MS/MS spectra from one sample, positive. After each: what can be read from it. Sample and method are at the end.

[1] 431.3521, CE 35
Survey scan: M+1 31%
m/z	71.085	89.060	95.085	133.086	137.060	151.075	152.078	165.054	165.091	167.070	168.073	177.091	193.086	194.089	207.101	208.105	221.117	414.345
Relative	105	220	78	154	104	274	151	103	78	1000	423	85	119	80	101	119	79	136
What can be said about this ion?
Best ion formula, uncertain: C28H47O3+. Confidence 0.72. Retention 331 s.
Fragment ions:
- 71.085 = C5H11+
- 95.085 = C7H11+
- 137.060 = C8H9O2+
- 151.075 = C9H11O2+
- 165.054 = C9H9O3+
- 165.091 = C10H13O2+
- 167.070 = C9H11O3+
- 177.091 = C11H13O2+
- 193.086 = C11H13O3+
- 207.101 = C12H15O3+
- 221.117 = C13H17O3+
Possible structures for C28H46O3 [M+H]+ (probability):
- CC1=C(C)C2=C(CCC(C)(CCCC(C)CCCC(C)CCCC(C)C)O2)C(=O)C1=O: 0.11
- CC(=CCC1=C(O)C(C)=C(C)C(=O)C1=O)CCCC(C)CCCC(C)CCCC(C)C: 0.06
- Cc1c(O)cc2c(c1C)OC(C)(CCCC(C)CCCC(C)CCCC(C)C)CC2=O: 0.05
- Cc1c(O)cc2c(c1C=O)OC(C)(CCCC(C)CCCC(C)CCCC(C)C)CC2: 0.03
- none of these: 0.75

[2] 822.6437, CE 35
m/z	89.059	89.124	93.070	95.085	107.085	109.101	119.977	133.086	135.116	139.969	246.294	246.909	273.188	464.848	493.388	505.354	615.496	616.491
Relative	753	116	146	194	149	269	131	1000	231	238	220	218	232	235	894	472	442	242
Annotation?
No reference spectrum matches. No formula scored well. Low-mass fragments fit 133.086 C6H13O3+, 109.101 C8H13+, 107.085 C8H11+, 95.085 C7H11+, 93.070 C7H9+, 89.059 C4H9O2+. Often a marker: 133.086 (polyethylene glycol unit), 89.059 (polyethylene glycol unit); isomers are possible. The spectrum may be mixed. Retention 331 s.

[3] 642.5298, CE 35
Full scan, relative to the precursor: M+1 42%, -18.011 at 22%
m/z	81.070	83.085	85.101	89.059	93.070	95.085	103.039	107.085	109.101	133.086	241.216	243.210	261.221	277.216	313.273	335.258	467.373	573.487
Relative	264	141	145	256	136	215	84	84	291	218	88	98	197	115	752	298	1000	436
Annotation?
Best ion formula, uncertain: C37H72NO7+. Confidence 0.53. Retention 331 s.
Fragment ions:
- 81.070 = C6H9+
- 83.085 = C6H11+
- 85.101 = C6H13+
- 93.070 = C7H9+
- 95.085 = C7H11+
- 103.039 = C4H7O3+
- 107.085 = C8H11+
- 109.101 = C8H13+
- 241.216 = C15H29O2+
- 243.210 = C18H27+
- 261.221 = C18H29O+
- 277.216 = C18H29O2+
- 313.273 = C19H37O3+
- 335.258 = C21H35O3+
- 467.373 = C28H51O5+

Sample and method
Organism: Homo sapiens
Instrument: Obitrap ID-X Tribrid
Study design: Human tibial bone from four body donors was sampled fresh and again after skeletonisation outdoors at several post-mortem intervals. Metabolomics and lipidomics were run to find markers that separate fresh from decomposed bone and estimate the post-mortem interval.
Sample metadata: method: reversed-phase C18, positive ESI, lipidomics; material: tibial bone; clinical group: deceased body donor; decomposition stage: Fresh; time: 2-10 days (fresh, pre-placement)
Dataset: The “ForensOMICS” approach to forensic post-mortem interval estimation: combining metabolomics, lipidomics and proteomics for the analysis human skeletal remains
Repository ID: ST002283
